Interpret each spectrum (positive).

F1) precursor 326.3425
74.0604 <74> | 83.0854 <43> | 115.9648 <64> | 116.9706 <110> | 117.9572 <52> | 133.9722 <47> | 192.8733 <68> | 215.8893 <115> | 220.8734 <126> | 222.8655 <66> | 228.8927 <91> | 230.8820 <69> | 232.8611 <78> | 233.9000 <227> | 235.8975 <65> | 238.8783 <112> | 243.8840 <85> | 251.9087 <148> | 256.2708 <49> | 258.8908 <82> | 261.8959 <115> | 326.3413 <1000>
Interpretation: Small ions: 83.0854 C6H11+, 74.0604 C3H8NO+. RT = 10.1 min

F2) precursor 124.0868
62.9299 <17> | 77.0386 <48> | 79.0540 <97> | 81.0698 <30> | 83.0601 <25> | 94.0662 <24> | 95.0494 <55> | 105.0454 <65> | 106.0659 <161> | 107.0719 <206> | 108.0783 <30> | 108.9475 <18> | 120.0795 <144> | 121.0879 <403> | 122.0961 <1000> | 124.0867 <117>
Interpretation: Best ion formula, uncertain: C6H10N3+. This scan alone may not settle the call. Much of the strong signal is not assigned to this ion. RT = 12.1 min

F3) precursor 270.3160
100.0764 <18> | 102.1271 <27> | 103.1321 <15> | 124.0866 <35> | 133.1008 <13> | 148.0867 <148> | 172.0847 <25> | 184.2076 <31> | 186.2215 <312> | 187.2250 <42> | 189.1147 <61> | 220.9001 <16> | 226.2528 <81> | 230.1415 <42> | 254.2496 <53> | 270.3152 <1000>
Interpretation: Composition C18H40N+; not identified further. RT = 12.2 min

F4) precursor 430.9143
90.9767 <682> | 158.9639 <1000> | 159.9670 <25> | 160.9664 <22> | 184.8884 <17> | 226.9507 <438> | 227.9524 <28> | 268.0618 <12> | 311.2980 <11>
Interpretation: Probably not a sample metabolite as such: salt cluster ion, C6H6O12Na7+. Estimated probability 0.84. RT = 12.1 min

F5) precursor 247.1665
83.0606 <61> <C4H7N2+ loss of C8H12N4> | 107.0597 <76> <C6H7N2+ loss of C6H12N4> | 124.0864 <1000> <C6H10N3+ loss of C6H9N3> | 125.0907 <45> | 148.0874 <252> <C8H10N3+ loss of C4H9N3> | 165.1130 <110> <C8H13N4+ loss of C4H6N2> | 189.1128 <26>
Interpretation: Best ion formula, uncertain: C12H19N6+. Estimated probability 0.74. RT = 11.9 min

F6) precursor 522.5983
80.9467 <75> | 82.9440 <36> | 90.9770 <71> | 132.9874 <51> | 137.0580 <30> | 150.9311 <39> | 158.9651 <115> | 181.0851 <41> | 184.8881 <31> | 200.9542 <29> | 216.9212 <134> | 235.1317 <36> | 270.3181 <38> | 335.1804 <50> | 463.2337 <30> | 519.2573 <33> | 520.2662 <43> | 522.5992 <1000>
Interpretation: Best ion formula, uncertain: C36H76N+. This scan alone may not settle the call. RT = 12.0 min

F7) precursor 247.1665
83.0608 <52> <C4H7N2+ loss of C8H12N4> | 107.0583 <52> | 117.9598 <48> | 118.9684 <61> | 124.0873 <1000> <C6H10N3+ loss of C6H9N3> | 125.0889 <66> | 135.9689 <46> | 148.0870 <250> <C8H10N3+ loss of C4H9N3> | 165.1129 <129> <C8H13N4+ loss of C4H6N2> | 230.8906 <49>
Interpretation: Best ion formula, uncertain: C12H19N6+. Estimated probability 0.74. RT = 10.4 min

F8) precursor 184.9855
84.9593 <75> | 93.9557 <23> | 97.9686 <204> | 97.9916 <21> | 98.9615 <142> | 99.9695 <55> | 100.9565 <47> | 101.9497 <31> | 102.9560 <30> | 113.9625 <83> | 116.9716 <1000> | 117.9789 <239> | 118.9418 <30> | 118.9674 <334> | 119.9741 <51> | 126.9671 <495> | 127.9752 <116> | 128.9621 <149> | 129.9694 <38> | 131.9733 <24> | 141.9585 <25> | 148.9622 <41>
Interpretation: Reads as inorganic or metal-containing ion. Estimated probability 0.80. RT = 12.2 min

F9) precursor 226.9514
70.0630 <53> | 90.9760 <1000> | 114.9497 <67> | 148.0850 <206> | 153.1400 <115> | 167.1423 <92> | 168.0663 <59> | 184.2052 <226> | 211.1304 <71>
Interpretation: Probably not a sample metabolite as such: salt cluster ion, C3HO4F3Na3+. Estimated probability 0.94. RT = 12.1 min

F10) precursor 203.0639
115.9638 <40> | 118.0654 <39> <C8H8N+ loss of C3H3NS> | 119.0592 <45> <C7H7N2+ loss of C4H4S> | 135.9702 <70> | 145.0666 <43> | 155.0633 <46> | 159.0895 <96> | 163.0324 <115> <C8H7N2S+ loss of C3H4> | 164.0408 <58> <C8H8N2S+•> | 169.0761 <45> <C11H9N2+ loss of H2S> | 188.0405 <200> <C10H8N2S+•> | 203.0636 <1000> <C11H11N2S+ precursor>
Interpretation: C11H11N2S+; most likely C11H10N2S as [M+H]+. No structure assigned. Likely class: Benzimidazoles. This scan alone may not settle the call. Estimated probability 0.77. RT = 12.1 min.
Possible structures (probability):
  1,6-dimethyl-[1,3]thiazolo[3,2-a]benzimidazole, Cc1ccc2c(c1)nc1scc(C)n12 as [M+H]+: 25%
  1,4-dimethyl-[1,3]thiazolo[3,2-a]benzimidazol-4-ium, Cc1csc2n1c1ccccc1[n+]2C as [M]+: 14%
  Cc1ccc2nc3scc(C)n3c2c1 as [M+H]+ (in silico): 9%
  none of these: 52%

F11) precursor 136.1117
79.0525 <64> | 93.0590 <53> | 106.0639 <149> | 109.0117 <65> | 120.0815 <213> <C8H10N+ loss of CH4> | 121.0885 <1000> <C8H11N+•> | 122.0933 <78> | 134.0944 <151> | 136.1113 <596> <C9H14N+ precursor>
Interpretation: Composition C9H14N+; not identified further. This scan alone may not settle the call. Estimated probability 0.98. RT = 12.1 min

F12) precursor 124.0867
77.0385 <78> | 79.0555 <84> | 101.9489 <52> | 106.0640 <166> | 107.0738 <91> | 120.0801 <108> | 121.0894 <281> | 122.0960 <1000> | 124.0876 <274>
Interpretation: Best ion formula, uncertain: C6H10N3+. This spectrum alone may not be enough to confirm it. Much of the strong signal is not assigned to this ion. RT = 9.9 min

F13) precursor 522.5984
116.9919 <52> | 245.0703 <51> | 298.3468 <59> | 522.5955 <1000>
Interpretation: Composition C36H76N+; not identified further. RT = 9.7 min

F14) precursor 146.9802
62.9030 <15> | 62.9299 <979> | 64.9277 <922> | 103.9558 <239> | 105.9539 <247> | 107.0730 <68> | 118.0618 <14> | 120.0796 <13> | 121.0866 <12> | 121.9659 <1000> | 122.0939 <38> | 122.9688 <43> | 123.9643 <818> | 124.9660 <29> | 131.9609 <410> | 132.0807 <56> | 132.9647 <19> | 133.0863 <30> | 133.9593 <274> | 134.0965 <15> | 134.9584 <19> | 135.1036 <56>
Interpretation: Reads as inorganic or metal-containing ion. Estimated probability 0.80. RT = 12.1 min

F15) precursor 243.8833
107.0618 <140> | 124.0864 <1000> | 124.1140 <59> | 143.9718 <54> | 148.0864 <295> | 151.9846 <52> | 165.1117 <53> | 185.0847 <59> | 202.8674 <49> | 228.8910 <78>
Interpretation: No confident match or formula. RT = 9.7 min

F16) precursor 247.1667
66.0330 <18> | 80.9448 <22> | 83.0602 <76> <C4H7N2+ loss of C8H12N4> | 107.0599 <41> <C6H7N2+ loss of C6H12N4> | 117.9640 <29> | 124.0863 <1000> <C6H10N3+ loss of C6H9N3> | 125.0870 <73> | 135.9703 <37> | 148.0863 <287> <C8H10N3+ loss of C4H9N3> | 165.1129 <128> <C8H13N4+ loss of C4H6N2> | 189.1106 <21>
Interpretation: Best ion formula, uncertain: C12H19N6+. Estimated probability 0.74. RT = 10.9 min

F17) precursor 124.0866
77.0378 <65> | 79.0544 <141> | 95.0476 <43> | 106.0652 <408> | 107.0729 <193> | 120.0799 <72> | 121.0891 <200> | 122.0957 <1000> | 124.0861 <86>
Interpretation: Best ion formula, uncertain: C6H10N3+. This scan alone may not settle the call. Much of the strong signal is not assigned to this ion. RT = 11.6 min

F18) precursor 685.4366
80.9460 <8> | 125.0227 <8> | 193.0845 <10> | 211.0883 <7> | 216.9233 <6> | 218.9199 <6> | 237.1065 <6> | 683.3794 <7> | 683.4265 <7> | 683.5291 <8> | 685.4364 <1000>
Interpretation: Composition C42H63NaO4P+; not identified further. Another ion of the same compound would help confirm this. RT = 11.2 min

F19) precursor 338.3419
69.0701 <356> <C5H9+> | 83.0856 <1000> <C6H11+> | 93.0690 <688> <C7H9+> | 95.0853 <716> <C7H11+> | 97.0652 <470> <C6H9O+> | 97.1008 <981> <C7H13+> | 100.0760 <561> <C5H10NO+> | 107.0859 <431> <C8H11+> | 109.1016 <771> <C8H13+> | 111.0815 <485> | 111.1170 <410> <C8H15+> | 114.0905 <422> <C6H12NO+> | 121.1015 <871> <C9H13+> | 125.0951 <529> <C8H13O+> | 128.1069 <478> <C7H14NO+> | 135.1160 <966> <C10H15+> | 139.1118 <276> <C9H15O+ loss of C13H29N> | 149.1319 <651> <C11H17+ loss of C11H27NO> | 163.1482 <328> <C12H19+ loss of C10H25NO> | 303.3049 <305> <C22H39+ loss of H2O + NH3> | 321.3132 <315> <C22H41O+ loss of NH3> | 338.3427 <687> <C22H44NO+ precursor>
Interpretation: C22H44NO+; most likely C22H43NO as [M+H]+. No structure assigned. Likely class: Fatty Acyls. Estimated probability 0.95. RT = 9.7 min

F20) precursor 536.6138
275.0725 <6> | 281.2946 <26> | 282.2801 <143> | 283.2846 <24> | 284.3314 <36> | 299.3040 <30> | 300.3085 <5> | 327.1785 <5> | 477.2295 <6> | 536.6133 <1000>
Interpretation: Best ion formula, uncertain: C37H78N+. RT = 11.4 min

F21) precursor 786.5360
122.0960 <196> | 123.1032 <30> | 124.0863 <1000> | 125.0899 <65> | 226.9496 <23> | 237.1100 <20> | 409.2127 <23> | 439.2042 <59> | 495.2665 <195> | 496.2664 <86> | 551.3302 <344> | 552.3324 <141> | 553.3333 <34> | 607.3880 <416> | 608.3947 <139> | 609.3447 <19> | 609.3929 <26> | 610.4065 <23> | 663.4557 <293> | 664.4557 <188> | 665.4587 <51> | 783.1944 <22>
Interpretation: Small ions: 124.0863 C6H10N3+, 122.0960 C8H12N+. RT = 11.2 min

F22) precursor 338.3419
71.0856 <291> <C5H11+> | 81.0687 <266> <C6H9+> | 83.0855 <987> <C6H11+> | 93.0701 <505> <C7H9+> | 95.0848 <783> <C7H11+> | 97.0645 <456> <C6H9O+> | 97.1008 <1000> <C7H13+> | 100.0762 <502> <C5H10NO+> | 107.0858 <611> <C8H11+> | 109.1007 <428> <C8H13+> | 111.0797 <363> <C7H11O+> | 111.1157 <287> <C8H15+> | 114.0913 <649> <C6H12NO+> | 121.1004 <625> <C9H13+> | 125.0958 <379> <C8H13O+> | 128.1061 <288> <C7H14NO+> | 135.1162 <741> <C10H15+> | 142.1214 <296> <C8H16NO+ loss of C14H28> | 149.1324 <465> <C11H17+ loss of C11H27NO> | 163.1478 <306> <C12H19+ loss of C10H25NO> | 303.3031 <385> <C22H39+ loss of H2O + NH3> | 338.3410 <623> <C22H44NO+ precursor>
Interpretation: C22H44NO+; most likely C22H43NO as [M+H]+. No structure assigned. Estimated probability 0.96. RT = 10.2 min

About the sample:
Organism or sample type: Mus musculus
Instrument: maXis
Study design: Tyrosine hydroxylase (TH)-expressing gut-associated neurons in mice were chemogenetically activated with an excitatory DREADD and C21, compared with control virus mice. Fecal samples were collected before and during treatment, and cecal contents at the end, for untargeted metabolomics.
Time: day 10 final
Treatment: control virus (no DREADD) with C21
Genotype: TH-Cre
Material: cecal contents
Tags: mouse, enteric nervous system
Accession: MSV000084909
